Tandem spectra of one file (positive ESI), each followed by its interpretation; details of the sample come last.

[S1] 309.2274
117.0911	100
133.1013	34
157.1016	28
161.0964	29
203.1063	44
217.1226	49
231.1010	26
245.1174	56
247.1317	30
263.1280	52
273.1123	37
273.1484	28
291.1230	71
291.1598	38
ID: Likely formula C15H32O6 ([M+H]+, ion C15H33O6+). Much of the strong signal is not assigned to this ion. RT = 333 s

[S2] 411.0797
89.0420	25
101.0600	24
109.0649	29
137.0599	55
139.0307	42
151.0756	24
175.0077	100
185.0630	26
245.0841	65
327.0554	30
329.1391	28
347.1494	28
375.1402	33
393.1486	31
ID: Fragments with one fitting formula: 137.0599 C8H9O2+, 109.0649 C7H9O+, 101.0600 C5H9O2+. No confident formula. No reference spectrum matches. RT = 350 s

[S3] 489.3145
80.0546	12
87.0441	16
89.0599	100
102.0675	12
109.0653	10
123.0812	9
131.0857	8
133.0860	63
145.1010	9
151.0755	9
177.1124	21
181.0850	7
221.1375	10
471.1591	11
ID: Fragments with one fitting formula: 133.0860 C6H13O3+, 89.0599 C4H9O2+, 87.0441 C4H7O2+. Often a marker: 133.0860 (polyethylene glycol unit), 89.0599 (polyethylene glycol unit); isomers are possible. No confident formula. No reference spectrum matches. RT = 332 s

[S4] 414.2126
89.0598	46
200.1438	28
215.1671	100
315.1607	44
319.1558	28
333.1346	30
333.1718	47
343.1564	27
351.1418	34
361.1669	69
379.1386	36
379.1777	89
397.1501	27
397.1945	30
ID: The ion is C20H32NO8+. A better scan would help confirm this. RT = 355 s

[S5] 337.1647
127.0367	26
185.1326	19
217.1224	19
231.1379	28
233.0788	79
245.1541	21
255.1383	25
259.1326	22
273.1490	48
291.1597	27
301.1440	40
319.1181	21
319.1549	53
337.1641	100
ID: Neutral losses: H2O to 319.1549, 2 H2O to 301.1440, CH2O2 to 291.1597, CH2O2 + H2O to 273.1490. Likely formula C18H24O6 ([M+H]+, ion C18H25O6+). RT = 353 s

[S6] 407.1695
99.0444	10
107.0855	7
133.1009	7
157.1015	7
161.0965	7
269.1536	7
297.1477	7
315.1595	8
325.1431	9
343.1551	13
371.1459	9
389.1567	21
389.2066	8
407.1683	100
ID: Ion formula probably C21H27O8+. A better scan would help confirm this. RT = 365 s

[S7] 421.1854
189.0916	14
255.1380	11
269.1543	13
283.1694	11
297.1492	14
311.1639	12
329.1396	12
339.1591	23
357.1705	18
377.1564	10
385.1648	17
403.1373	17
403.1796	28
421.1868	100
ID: Neutral losses: 2 H2O to 385.1648, CH2O2 + H2O to 357.1705. Likely formula C22H28O8 ([M+H]+, ion C22H29O8+). RT = 347 s

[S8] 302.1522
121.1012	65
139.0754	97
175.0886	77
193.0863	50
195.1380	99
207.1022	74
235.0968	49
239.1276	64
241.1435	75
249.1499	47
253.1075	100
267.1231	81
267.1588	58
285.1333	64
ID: Fragments with one fitting formula: 139.0754 C8H11O2+, 121.1012 C9H13+. No confident formula. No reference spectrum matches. RT = 366 s

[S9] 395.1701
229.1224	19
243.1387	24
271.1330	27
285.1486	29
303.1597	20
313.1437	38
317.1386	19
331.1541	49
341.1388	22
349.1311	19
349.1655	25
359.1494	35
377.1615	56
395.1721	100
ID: Neutral losses: 2 H2O to 359.1494, CH2O2 to 349.1655, 3 H2O to 341.1388, CH2O2 + H2O to 331.1541. Likely formula C20H26O8 ([M+H]+, ion C20H27O8+). RT = 318 s

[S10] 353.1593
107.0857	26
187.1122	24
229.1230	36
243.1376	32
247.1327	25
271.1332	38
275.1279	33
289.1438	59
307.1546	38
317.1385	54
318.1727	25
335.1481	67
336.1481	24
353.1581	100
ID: Neutral losses: H2O to 335.1481, 2 H2O to 317.1385, CH2O2 to 307.1546, CH2O2 + H2O to 289.1438. Ion formula probably C18H25O7+. RT = 364 s

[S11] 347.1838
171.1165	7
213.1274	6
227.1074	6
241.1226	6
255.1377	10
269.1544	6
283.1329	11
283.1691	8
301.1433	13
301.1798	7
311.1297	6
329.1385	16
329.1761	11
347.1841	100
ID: Ion formula probably C18H28NaO5+. This spectrum alone may not be enough to confirm it. RT = 364 s

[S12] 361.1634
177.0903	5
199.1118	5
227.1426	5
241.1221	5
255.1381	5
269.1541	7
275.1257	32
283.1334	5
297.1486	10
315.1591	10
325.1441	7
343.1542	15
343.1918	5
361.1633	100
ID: Ion formula probably C18H26NaO6+. A better scan would help confirm this. RT = 367 s

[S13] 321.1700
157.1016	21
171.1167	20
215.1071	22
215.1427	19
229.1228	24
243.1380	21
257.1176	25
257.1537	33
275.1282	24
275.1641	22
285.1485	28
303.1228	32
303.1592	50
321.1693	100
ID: Neutral losses: H2O to 303.1592, 2 H2O to 285.1485, C2H6O to 275.1282, CH2O2 + H2O to 257.1537. Likely formula C18H24O5 ([M+H]+, ion C18H25O5+). RT = 355 s

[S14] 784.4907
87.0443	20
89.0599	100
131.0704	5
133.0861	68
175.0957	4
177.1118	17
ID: [M+NH4]+ of C34H70O18, probably HO-PEG17-OH, OCCOCCOCCOCCOCCOCCOCCOCCOCCOCCOCCOCCOCCOCCOCCOCCOCCO. Likely class: Organooxygen compounds. RT = 308 s.
Possible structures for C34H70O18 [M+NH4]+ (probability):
  87% HO-PEG17-OH, OCCOCCOCCOCCOCCOCCOCCOCCOCCOCCOCCOCCOCCOCCOCCOCCOCCO
  13% other

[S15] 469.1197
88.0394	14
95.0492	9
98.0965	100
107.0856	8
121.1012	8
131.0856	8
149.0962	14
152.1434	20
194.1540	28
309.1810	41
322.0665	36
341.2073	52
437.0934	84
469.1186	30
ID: Neutral losses: CH4O to 437.0934. Fragments with one fitting formula: 152.1434 C10H18N+, 149.0962 C10H13O+, 98.0965 C6H12N+. No confident formula. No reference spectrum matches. RT = 307 s

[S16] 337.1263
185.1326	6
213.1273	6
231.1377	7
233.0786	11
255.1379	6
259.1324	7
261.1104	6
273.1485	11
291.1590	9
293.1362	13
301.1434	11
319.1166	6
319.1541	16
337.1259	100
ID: Reads as calcium adduct ion (CaC15H25N2O2S+). RT = 360 s

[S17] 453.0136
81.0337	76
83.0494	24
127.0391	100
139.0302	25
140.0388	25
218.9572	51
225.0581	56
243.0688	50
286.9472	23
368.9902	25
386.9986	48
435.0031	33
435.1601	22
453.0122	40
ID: Neutral losses: H2O to 435.0031. Fragments with one fitting formula: 127.0391 C6H7O3+, 83.0494 C5H7O+, 81.0337 C5H5O+. No confident formula. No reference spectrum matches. RT = 338 s

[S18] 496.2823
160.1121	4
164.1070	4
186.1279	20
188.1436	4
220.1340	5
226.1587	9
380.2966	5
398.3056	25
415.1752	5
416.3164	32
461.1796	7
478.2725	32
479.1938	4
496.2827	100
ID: Neutral losses: H2O to 478.2725, HPO3 to 416.3164, H3PO4 to 398.3056. Fragments with one fitting formula: 164.1070 C10H14NO+, 160.1121 C11H14N+. Formula candidates: C26H43NO6P+, score 0.89. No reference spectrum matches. RT = 339 s

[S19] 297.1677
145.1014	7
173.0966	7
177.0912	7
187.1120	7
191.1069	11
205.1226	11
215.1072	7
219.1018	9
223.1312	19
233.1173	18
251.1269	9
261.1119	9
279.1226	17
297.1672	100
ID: Neutral losses: C2H6O to 251.1269. Likely formula C14H26O5 ([M+Na]+, ion C14H26NaO5+). A better scan would help confirm this. RT = 343 s

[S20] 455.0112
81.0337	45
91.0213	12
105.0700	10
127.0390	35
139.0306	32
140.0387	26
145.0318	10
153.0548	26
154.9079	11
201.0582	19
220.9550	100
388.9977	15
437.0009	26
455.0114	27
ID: Neutral losses: H2O to 437.0009. Fragments with one fitting formula: 153.0548 C8H9O3+, 127.0390 C6H7O3+, 81.0337 C5H5O+. No confident formula. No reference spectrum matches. RT = 326 s

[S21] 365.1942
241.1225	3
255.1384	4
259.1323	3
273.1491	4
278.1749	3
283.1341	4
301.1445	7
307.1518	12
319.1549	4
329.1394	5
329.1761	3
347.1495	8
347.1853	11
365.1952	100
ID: The ion is C18H30NaO6+. A better scan would help confirm this. RT = 328 s

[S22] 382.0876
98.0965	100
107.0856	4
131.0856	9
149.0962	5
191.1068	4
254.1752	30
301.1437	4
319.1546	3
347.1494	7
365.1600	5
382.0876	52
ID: Fragments with one fitting formula: 131.0856 C10H11+, 98.0965 C6H12N+. No confident formula. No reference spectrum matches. RT = 330 s

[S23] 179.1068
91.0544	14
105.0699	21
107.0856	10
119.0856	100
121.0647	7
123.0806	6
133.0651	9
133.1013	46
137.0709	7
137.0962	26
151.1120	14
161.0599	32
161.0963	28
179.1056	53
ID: Neutral losses: H2O to 161.0963, C2H2O to 137.0962, CH2O2 to 133.1013, C2H4O2 to 119.0856. Likely formula C11H14O2 ([M+H]+, ion C11H15O2+). RT = 334 s.
Possible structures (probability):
  19% Loliolide, CC1(C)CC(O)CC2(C)OC(=O)C=C12 as [M+H-H2O]+
  4% 4a,7-dimethyl-6,8a-dihydro-5H-chromen-2-one, CC1=CC2OC(=O)C=CC2(C)CC1 as [M+H]+
  77% other

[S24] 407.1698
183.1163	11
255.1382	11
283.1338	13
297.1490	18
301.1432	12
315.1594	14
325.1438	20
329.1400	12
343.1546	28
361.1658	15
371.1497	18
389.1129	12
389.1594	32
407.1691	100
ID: Neutral losses: H2O to 389.1594, 2 H2O to 371.1497, CH2O2 + H2O to 343.1546. Likely formula C21H26O8 ([M+H]+, ion C21H27O8+). RT = 320 s

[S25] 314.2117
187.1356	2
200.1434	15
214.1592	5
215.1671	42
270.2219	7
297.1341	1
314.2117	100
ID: Neutral losses: CO2 to 270.2219. The ion is C20H28NO2+. A better scan would help confirm this. RT = 366 s

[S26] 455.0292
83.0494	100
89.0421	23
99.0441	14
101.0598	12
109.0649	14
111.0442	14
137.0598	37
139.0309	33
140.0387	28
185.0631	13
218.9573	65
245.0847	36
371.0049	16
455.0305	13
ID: Fragments with one fitting formula: 137.0598 C8H9O2+, 111.0442 C6H7O2+, 83.0494 C5H7O+. No confident formula. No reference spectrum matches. RT = 358 s

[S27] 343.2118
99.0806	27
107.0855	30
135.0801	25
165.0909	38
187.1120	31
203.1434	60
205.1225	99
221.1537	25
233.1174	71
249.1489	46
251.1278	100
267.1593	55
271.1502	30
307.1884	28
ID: Ion formula probably C18H31O6+. RT = 344 s

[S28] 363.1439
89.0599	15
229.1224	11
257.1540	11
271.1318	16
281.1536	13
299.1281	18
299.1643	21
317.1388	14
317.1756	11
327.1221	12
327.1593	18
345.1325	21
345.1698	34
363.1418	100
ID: Neutral losses: H2O to 345.1325, 2 H2O to 327.1221, CH2O2 to 317.1388, CH2O2 + H2O to 299.1281. Fragments with one fitting formula: 89.0599 C4H9O2+. Often a marker: 89.0599 (polyethylene glycol unit); isomers are possible. No confident formula. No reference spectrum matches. RT = 347 s

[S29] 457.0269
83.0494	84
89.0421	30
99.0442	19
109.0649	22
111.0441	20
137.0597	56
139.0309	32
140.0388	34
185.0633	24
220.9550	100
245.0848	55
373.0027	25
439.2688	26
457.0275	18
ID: Fragments with one fitting formula: 137.0597 C8H9O2+, 109.0649 C7H9O+, 83.0494 C5H7O+. No confident formula. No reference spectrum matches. RT = 358 s

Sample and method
Source given for the study: environmental samples
Mass spectrometer: Q Exactive
Preparation in this study: Seawater filtered (0.2 um Sterivex), acidified to pH 2, extracted on PPL cartridges, eluted with methanol; analysed by UHPLC-Q Exactive orbitrap LC-MS/MS.
Material: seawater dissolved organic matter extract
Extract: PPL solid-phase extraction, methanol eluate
Time: initial
Setting: dark incubation experiment
Title: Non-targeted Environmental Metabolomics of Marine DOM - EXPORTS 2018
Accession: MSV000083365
